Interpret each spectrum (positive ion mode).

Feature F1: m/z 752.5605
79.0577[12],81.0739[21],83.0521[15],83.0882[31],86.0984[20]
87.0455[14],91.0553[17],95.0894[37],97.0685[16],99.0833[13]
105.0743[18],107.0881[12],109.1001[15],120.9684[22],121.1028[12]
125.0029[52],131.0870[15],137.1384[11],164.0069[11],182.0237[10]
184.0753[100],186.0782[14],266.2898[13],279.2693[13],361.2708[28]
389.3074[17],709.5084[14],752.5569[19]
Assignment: Tentative composition C43H79NO7P+. Elutes at 434 s.

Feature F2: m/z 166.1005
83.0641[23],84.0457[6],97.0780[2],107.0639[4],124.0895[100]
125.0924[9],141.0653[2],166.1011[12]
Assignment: Losses from the precursor: C2H2O to 124.0895. By mass alone: 84.0457 C4H6NO+. Elutes at 433 s.

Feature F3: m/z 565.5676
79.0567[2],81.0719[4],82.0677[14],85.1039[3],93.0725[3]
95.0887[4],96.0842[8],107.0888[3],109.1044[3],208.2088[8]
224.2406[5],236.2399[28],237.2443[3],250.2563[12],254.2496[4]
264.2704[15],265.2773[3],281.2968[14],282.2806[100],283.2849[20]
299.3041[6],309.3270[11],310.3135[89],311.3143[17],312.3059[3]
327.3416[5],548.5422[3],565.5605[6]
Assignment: The ion is C36H73N2O2+. A better scan would help confirm this. Elutes at 432 s.

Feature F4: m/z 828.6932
79.0565[3],81.0728[9],82.0685[8],83.0886[3],86.0991[3]
93.0713[3],95.0890[4],96.0836[3],97.1038[2],109.1052[3]
121.1032[2],123.1197[8],125.0040[2],184.0752[16] <C12H10NO+>,252.2717[15]
253.2747[3],264.2709[100] <C18H34N+>,265.2737[18],282.2824[8],618.6260[2]
630.6161[4] <C42H80NO2+ (loss of C6H14O7)>,631.6248[2],648.6288[3],752.7267[3],810.6830[2]
825.8156[4]
Assignment: A weak lead: HexCer 42:1;O3, C48H93NO9, [M+H]+. A better scan would help confirm this. Elutes at 440 s.

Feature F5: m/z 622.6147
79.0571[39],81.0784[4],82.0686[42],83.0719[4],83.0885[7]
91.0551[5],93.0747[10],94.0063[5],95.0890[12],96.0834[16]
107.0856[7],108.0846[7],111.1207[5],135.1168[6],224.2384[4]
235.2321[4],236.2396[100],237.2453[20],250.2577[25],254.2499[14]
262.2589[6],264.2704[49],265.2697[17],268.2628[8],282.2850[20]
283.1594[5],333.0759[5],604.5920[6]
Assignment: By mass alone: 135.1168 C10H15+, 107.0856 C8H11+. Elutes at 432 s.

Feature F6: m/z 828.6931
79.0581[2],81.0721[7],82.0684[10],83.0879[3],86.0990[4]
93.0725[2],95.0872[3],97.1030[3],121.1035[4],123.1206[10]
125.0025[3],184.0760[19] <C12H10NO+>,252.2697[15] <C17H34N+>,253.2704[3],264.2706[100] <C18H34N+>
265.2732[18],266.2843[3],282.2837[10],618.6226[4],630.6235[5] <C42H80NO2+ (loss of C6H14O7)>
631.6232[3],632.6240[2],648.6265[6] <C42H82NO3+ (loss of C6H12O6)>,649.6300[3],752.7289[4]
810.6848[6] <C48H92NO8+ (loss of H2O)>,825.8225[6],826.8268[5]
Assignment: Lipid HexCer 42:1;O3 (C48H93NO9, [M+H]+); chains and positions are not fixed. A better scan would help confirm this. Elutes at 439 s.

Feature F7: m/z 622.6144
79.0563[9],80.0617[8],81.0736[10],82.0672[33],83.0885[6]
85.1050[6],91.0599[4],93.0723[10],94.0673[9],95.0860[13] <C7H11+>
96.0832[16],107.0888[15],120.0810[4],122.1038[5],134.0650[4]
135.1217[4],207.1561[4],236.2387[100] <C16H30N+>,237.2438[23],250.2542[25] <C17H32N+>
254.2556[25],255.2587[5],264.2689[34] <C18H34N+>,265.2758[7],268.2654[7] <C17H34NO+>
282.2753[7],285.0245[4],604.6128[6]
Assignment: A weak lead: Cer 40:1;O2, C40H79NO3, [M+H]+. Elutes at 438 s.

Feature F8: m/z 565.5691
82.0683[2],85.1051[4],95.0882[3],236.2393[4],281.2969[8] <C18H37N2+>
282.2812[100] <C18H36NO+>,283.2839[20],299.3072[7] <C18H39N2O+>,309.3291[9] <C20H41N2+>,310.3129[86] <C20H40NO+>
311.3163[19],312.3175[2],327.3390[5] <C20H43N2O+>,565.5665[8] <C36H73N2O2+ (precursor)>
Assignment: Likely N-[2-(hexadecanoylamino)ethyl]octadecanamide, CCCCCCCCCCCCCCCCCC(=O)NCCNC(=O)CCCCCCCCCCCCCCC or a close isomer (C36H72N2O2, [M+H]+). Class: Fatty Acyls. Elutes at 436 s.
Ranked candidates for C36H72N2O2 [M+H]+: 0.73 N-[2-(hexadecanoylamino)ethyl]octadecanamide, CCCCCCCCCCCCCCCCCC(=O)NCCNC(=O)CCCCCCCCCCCCCCC; 0.27 other

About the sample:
Mass spectrometer: maXis
Run type: pooled QC
Project: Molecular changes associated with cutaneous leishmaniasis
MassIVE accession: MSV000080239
